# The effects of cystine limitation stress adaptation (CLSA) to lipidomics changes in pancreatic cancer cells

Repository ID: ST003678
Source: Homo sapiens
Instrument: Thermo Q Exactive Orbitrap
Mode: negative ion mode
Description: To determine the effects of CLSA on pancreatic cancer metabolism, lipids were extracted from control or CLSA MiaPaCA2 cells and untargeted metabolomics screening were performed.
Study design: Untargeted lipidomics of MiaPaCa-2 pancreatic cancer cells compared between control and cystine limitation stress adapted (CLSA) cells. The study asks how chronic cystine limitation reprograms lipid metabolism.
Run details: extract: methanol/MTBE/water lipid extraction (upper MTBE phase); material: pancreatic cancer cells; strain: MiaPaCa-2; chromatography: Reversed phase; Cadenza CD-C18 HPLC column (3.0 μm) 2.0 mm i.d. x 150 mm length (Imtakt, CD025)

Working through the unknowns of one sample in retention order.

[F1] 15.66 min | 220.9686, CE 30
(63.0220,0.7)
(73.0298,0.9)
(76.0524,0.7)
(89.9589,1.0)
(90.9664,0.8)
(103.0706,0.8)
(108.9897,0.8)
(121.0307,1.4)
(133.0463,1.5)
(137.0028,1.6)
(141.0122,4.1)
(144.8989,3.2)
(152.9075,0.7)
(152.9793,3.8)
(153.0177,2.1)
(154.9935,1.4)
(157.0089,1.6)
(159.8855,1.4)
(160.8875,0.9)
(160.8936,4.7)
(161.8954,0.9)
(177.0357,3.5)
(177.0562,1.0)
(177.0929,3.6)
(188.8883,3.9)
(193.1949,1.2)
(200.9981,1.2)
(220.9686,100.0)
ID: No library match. Formula: undetermined. Precursor loses SO3 to 141.0122.

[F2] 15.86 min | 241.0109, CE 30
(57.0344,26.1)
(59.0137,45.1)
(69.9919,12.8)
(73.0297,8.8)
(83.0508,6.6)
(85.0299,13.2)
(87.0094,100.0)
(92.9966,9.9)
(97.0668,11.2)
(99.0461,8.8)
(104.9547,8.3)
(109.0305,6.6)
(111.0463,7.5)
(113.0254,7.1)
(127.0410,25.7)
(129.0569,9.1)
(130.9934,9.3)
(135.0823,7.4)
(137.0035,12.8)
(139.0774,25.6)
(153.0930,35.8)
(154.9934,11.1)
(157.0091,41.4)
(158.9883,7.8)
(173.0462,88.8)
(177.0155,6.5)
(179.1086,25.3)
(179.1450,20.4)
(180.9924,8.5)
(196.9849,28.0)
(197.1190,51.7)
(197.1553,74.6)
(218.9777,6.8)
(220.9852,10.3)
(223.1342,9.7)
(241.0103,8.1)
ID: Tentative composition C6H4F7O2-. This spectrum alone may not be enough to confirm it. Some main peaks are unassigned, so the spectrum may be mixed. The spectrum may be mixed.

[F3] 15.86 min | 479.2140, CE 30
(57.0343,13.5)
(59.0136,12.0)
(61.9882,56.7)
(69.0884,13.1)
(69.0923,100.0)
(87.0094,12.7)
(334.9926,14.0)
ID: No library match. Formula: undetermined. Fragments with one fitting formula: 87.0094 C3H3O3-, 59.0136 C2H3O2-, 57.0343 C3H5O-.

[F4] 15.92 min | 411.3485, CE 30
(81.0351,8.9) C5H5O-
(83.0507,100.0) C5H7O-
(95.0511,3.0)
(97.0669,44.5) C6H9O-
(145.0517,2.8)
(353.2701,2.0)
(411.3483,12.7) C25H47O4- precursor
ID: Tentative composition C25H47O4-. Confidence 0.65.

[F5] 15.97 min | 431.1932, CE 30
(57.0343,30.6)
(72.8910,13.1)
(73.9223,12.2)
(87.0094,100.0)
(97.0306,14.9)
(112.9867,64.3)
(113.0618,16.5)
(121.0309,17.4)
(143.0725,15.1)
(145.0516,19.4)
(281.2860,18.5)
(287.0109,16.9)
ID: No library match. Formula: undetermined. Fragments with one fitting formula: 87.0094 C3H3O3-, 57.0343 C3H5O-.

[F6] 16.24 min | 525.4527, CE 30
(60.0351,3.8)
(61.9882,4.9)
(68.9729,12.0)
(68.9750,28.7)
(97.9359,3.3)
(142.0838,4.7)
(147.0785,3.7)
(207.2085,4.6)
(255.2334,100.0) C16H31O2-
(269.2123,95.0) C16H29O3-
(270.9985,5.0)
(279.1735,4.0)
(279.1954,4.2)
(372.2201,4.0)
(402.0270,4.4)
(421.0770,4.6)
(428.8032,4.1)
(492.4195,5.1)
ID: Tentative composition C32H61O5-. Confidence 0.80.

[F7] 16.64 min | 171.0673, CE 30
(57.0343,4.6) C3H5O-
(59.0136,6.2) C2H3O2-
(73.0297,4.3) C3H5O2- (loss of C5H6O2)
(83.0507,6.3) C5H7O- (loss of C3H4O3)
(109.0669,9.3) C7H9O- (loss of CH2O3)
(111.0826,8.3)
(113.0254,8.0) C5H5O3- (loss of C3H6O)
(127.0775,100.0) C7H11O2- (loss of CO2)
(127.1138,6.2)
(128.0809,3.8)
(153.0930,9.4)
(171.0672,26.9) C8H11O4- precursor
ID: Likely formula C8H12O4 ([M-H]-, ion C8H11O4-). Confidence 0.78.

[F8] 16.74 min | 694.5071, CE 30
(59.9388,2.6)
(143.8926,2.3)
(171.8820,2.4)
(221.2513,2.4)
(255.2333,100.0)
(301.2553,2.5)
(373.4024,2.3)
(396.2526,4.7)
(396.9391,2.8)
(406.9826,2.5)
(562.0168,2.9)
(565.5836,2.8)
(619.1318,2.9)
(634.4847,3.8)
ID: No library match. Ranked ion formulas (unconfirmed): C43H68NO6-, score 0.18.
